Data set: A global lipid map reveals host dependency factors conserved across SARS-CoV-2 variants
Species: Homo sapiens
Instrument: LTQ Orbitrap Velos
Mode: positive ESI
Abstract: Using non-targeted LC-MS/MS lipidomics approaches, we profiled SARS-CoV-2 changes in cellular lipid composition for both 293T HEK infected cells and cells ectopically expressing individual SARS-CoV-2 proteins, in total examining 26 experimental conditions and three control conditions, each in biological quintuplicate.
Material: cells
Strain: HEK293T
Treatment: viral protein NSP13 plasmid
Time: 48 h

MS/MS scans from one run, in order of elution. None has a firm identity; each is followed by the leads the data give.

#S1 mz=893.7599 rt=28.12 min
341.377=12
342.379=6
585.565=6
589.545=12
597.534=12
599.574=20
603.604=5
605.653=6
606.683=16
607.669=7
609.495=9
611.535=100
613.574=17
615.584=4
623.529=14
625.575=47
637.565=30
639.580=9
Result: Best ion formula, uncertain: C56H102NaO6+. This scan alone may not settle the call.

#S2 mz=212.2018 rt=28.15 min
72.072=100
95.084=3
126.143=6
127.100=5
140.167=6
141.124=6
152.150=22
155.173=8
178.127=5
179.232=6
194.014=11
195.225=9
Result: The ion is C13H26NO+. This scan alone may not settle the call. Some main peaks are unassigned, so the spectrum may be mixed.

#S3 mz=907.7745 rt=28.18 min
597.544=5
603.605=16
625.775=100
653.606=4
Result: The ion is C57H104NaO6+. This scan alone may not settle the call.

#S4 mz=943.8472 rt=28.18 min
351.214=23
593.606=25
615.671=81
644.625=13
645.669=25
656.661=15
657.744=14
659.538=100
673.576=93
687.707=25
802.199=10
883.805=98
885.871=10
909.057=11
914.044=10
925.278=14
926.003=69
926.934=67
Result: Best ion formula, uncertain: C59H111N2O6+. This ion alone may not settle the call.
Annotated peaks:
- 593.606 C43H77+
- 644.625 C42H80N2O2+•
- 645.669 C43H85N2O+
- 656.661 C44H84N2O+•
- 659.538 C40H71N2O5+
- 883.805 C57H105NO5+•

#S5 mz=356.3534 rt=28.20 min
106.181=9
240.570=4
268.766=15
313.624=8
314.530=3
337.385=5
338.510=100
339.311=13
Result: The ion is C22H46NO2+. Some main peaks are unassigned, so the spectrum may be mixed.

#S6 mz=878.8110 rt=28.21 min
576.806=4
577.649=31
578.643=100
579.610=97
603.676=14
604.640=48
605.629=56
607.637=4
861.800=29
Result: Best ion formula, uncertain: C55H106NO6+. What was isolated is the M+2 isotope of that ion.

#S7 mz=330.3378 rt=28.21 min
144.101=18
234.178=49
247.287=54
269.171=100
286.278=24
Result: The ion is C20H44NO2+. Some main peaks are unassigned, so the spectrum may be mixed.

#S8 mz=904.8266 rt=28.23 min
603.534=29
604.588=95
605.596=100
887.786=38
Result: The ion is C57H108NO6+. What was isolated is the M+2 isotope of that ion.

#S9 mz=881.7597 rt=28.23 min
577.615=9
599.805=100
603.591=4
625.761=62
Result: The ion is C55H102NaO6+. This scan alone may not settle the call.

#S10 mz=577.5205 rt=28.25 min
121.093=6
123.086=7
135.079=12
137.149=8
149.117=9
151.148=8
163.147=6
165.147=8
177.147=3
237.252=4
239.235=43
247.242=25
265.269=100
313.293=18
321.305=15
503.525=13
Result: The ion is C37H69O4+. This scan alone may not settle the call. Some main peaks are unassigned, so the spectrum may be mixed.

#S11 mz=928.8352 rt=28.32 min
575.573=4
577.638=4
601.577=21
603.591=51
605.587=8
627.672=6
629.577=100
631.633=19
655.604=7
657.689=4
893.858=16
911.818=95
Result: Best ion formula, uncertain: C59H110NO6+.

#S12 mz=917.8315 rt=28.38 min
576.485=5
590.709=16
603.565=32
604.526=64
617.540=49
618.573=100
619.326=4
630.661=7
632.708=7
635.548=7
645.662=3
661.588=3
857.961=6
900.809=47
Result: Best ion formula, uncertain: C57H109N2O6+. This ion alone may not settle the call.

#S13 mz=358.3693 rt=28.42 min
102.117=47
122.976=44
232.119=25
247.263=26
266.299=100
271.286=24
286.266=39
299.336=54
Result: The ion is C22H48NO2+.

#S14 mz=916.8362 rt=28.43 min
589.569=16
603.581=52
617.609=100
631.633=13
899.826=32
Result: Best ion formula, uncertain: C58H110NO6+.

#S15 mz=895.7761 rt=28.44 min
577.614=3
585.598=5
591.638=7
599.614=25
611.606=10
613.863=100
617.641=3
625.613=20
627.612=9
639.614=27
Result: The ion is C56H104NaO6+. This scan alone may not settle the call.

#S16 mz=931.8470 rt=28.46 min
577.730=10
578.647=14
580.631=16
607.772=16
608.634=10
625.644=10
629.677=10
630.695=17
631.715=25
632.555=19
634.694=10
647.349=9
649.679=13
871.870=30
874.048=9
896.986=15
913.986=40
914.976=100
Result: Best ion formula, uncertain: C58H111N2O6+. This ion alone may not settle the call.

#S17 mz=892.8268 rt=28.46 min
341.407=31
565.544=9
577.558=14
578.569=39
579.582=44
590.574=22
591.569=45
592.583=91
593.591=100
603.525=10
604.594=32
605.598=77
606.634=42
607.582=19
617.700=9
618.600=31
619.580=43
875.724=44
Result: The ion is C56H108NO6+. What was isolated is the M+2 isotope of that ion.

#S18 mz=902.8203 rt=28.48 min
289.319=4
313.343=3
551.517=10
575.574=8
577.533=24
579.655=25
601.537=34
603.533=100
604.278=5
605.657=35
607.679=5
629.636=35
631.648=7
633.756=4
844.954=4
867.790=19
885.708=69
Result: The ion is C57H108NO6+.

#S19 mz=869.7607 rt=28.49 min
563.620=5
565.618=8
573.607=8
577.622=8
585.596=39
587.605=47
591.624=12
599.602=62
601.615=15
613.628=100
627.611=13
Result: C54H102NaO6+; most likely C54H102O6 as [M+Na]+. No structure assigned. Likely class: Glycerolipids. This scan alone may not settle the call.
Annotated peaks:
- 585.596 C39H78NaO+
- 613.628 C41H82NaO+
- 627.611 C43H79O2+

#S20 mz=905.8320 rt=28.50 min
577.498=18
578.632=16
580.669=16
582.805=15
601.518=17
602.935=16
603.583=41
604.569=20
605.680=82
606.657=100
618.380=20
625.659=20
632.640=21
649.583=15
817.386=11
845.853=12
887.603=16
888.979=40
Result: Best ion formula, uncertain: C56H109N2O6+. This ion alone may not settle the call.

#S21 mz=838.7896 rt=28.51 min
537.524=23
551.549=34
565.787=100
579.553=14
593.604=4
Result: The ion is C52H104NO6+. Some main peaks are unassigned, so the spectrum may be mixed.

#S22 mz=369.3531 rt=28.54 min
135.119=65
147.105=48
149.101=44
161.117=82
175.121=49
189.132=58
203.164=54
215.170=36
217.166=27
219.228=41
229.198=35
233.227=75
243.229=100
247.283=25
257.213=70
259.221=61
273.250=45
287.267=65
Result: Best ion formula, uncertain: C27H45+. This scan alone may not settle the call. Some main peaks are unassigned, so the spectrum may be mixed.

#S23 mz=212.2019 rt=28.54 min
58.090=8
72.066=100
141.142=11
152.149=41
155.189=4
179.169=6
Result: Best ion formula, uncertain: C13H26NO+. Some main peaks are unassigned, so the spectrum may be mixed.

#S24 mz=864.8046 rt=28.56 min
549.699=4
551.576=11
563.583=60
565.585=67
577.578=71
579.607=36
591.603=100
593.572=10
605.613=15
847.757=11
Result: Best ion formula, uncertain: C54H106NO6+.

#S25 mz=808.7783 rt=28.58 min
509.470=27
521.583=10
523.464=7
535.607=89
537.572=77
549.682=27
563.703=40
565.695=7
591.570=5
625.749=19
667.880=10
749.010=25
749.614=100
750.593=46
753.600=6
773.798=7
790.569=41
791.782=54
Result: Best ion formula, uncertain: C51H102NO5+.
